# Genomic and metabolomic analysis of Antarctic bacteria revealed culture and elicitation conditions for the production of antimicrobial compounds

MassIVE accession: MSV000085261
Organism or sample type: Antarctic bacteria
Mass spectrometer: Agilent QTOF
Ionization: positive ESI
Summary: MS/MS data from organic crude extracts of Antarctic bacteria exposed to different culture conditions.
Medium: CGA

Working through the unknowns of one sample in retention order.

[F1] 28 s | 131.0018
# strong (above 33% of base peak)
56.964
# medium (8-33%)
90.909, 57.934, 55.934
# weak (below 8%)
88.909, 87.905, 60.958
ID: Reads as inorganic or metal-containing ion.

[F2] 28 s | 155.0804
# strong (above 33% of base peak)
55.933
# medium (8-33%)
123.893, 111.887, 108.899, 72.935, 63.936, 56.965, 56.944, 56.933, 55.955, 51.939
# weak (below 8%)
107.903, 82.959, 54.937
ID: Best ion formula, uncertain: C7H11N2O2+. This scan alone may not settle the call. Some main peaks are unassigned, so the spectrum may be mixed.

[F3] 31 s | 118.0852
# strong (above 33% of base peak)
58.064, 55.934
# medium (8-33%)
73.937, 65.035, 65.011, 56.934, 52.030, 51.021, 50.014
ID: Ion formula C5H12NO2+; adduct and structure open. This scan alone may not settle the call. Some main peaks are unassigned, so the spectrum may be mixed.

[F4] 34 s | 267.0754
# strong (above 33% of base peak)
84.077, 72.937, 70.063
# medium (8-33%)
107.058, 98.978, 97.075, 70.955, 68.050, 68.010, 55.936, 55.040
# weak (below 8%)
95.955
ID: Best ion formula, uncertain: C15H11N2O3+. This scan alone may not settle the call.

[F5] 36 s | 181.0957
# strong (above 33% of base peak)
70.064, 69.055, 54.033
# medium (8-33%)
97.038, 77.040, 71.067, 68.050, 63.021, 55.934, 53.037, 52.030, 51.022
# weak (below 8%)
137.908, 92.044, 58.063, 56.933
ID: Ion formula C9H13N2O2+; adduct and structure open. This scan alone may not settle the call.
Peak assignments: 97.038: C4H5N2O+ (C5H8O lost); 77.040: C6H5+; 70.064: C4H8N+; 68.050: C4H6N+; 54.033: C3H4N+; 53.037: C4H5+; 51.022: C4H3+

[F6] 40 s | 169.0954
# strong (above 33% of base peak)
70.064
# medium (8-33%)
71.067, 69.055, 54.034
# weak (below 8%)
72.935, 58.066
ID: Best ion formula, uncertain: C8H13N2O2+.
Peak assignments: 70.064: C4H8N+ (C4H5NO2 lost); 54.034: C3H4N+

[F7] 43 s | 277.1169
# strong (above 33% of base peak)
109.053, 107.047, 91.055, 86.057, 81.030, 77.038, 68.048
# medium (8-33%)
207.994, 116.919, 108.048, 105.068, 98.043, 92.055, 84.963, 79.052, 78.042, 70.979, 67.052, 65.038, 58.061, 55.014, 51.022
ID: Ion formula C14H17N2O4+; adduct and structure open. Likely class: Carboxylic acids and derivatives.
Peak assignments: 105.068: C8H9+; 91.055: C7H7+; 77.038: C6H5+; 68.048: C4H6N+; 65.038: C5H5+; 51.022: C4H3+

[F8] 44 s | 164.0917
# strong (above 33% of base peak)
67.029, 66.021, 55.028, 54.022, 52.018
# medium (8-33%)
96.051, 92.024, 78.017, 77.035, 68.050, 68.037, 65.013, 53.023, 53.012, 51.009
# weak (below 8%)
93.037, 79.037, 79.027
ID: Likely 6-dimethylaminopurine, CN(C)c1ncnc2nc[nH]c12 (C7H9N5, [M+H]+).
Structure candidates for C7H9N5 [M+H]+, most likely first: 0.82 6-dimethylaminopurine, CN(C)c1ncnc2nc[nH]c12; 0.18 something else
Peak assignments: 92.024: C4H2N3+ (C3H8N2 lost); 68.050: C4H6N+ (C3H4N4 lost); 67.029: C3H3N2+ (C4H7N3 lost); 65.013: C3HN2+ (C4H9N3 lost); 55.028: C2H3N2+; 53.012: C2HN2+; 52.018: C3H2N+

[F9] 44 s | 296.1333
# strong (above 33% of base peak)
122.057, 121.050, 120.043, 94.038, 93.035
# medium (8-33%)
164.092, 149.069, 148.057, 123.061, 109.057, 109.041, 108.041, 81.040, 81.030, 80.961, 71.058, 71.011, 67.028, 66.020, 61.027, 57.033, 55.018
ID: Likely N6,N6-Dimethyladenosine, CN(C)c1ncnc2c1ncn2C1OC(CO)C(O)C1O (C12H17N5O4, [M+H]+).
Structure candidates for C12H17N5O4 [M+H]+, most likely first: 0.76 N6,N6-Dimethyladenosine, CN(C)c1ncnc2c1ncn2C1OC(CO)C(O)C1O; 0.24 something else
Peak assignments: 164.092: C7H10N5+ (*n1cnc2c(N(C)C)ncnc21); 67.028: C3H3N2+; 61.027: C2H5O2+; 57.033: C3H5O+; 55.018: C3H3O+

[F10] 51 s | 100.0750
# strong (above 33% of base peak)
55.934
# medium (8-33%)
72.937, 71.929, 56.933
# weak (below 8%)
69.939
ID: Best ion formula, uncertain: C5H10NO+. Some main peaks are unassigned, so the spectrum may be mixed.

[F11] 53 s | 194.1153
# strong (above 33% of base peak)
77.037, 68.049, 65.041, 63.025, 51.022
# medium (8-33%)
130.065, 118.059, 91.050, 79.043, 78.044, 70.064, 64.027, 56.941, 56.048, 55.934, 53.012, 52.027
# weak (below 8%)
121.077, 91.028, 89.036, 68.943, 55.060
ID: Ion C11H16NO2+, likely [M+H]+ of C11H15NO2; structure open.

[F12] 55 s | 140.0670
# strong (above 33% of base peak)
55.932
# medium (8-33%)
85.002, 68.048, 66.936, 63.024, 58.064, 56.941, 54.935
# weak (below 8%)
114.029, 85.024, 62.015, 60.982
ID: Ion formula C5H11NNaO2+; adduct and structure open. Another ion of the same compound would help confirm this. Some main peaks are unassigned, so the spectrum may be mixed.

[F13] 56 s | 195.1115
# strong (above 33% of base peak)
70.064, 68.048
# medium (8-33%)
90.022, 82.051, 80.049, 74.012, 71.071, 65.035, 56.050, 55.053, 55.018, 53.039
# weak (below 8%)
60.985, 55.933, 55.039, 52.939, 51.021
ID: [M+H]+ of C10H14N2O2; a weak lead is O=C1C2CCCN2C(=O)C2CCCN12 or something close to it.
Structure candidates for C10H14N2O2 [M+H]+, most likely first: 0.58 O=C1C2CCCN2C(=O)C2CCCN12; 0.04 C=CCC1NC(=O)C2CCCN2C1=O; 0.38 something else
Peak assignments: 80.049: C5H6N+; 70.064: C4H8N+; 68.048: C4H6N+; 56.050: C3H6N+; 55.053: C4H7+; 55.018: C3H3O+; 53.039: C4H5+

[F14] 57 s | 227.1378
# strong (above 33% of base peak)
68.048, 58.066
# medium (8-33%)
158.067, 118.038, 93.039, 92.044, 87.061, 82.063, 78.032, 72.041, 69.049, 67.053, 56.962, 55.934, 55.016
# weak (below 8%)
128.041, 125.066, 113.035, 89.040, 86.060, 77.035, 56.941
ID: Best ion formula, uncertain: C11H19N2O3+.
Peak assignments: 113.035: C4H5N2O2+; 89.040: C7H5+; 78.032: C5H4N+; 68.048: C4H6N+; 67.053: C5H7+; 58.066: C3H8N+

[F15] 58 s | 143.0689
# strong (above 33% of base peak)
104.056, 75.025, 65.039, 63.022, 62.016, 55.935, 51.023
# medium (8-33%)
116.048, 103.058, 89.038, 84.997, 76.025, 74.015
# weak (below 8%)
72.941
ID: Best ion formula, uncertain: C7H11O3+. This scan alone may not settle the call.
Peak assignments: 89.038: C7H5+ (3 H2O lost); 65.039: C5H5+ (C2H6O3 lost); 63.022: C5H3+ (C2H8O3 lost); 51.023: C4H3+ (C3H8O3 lost)
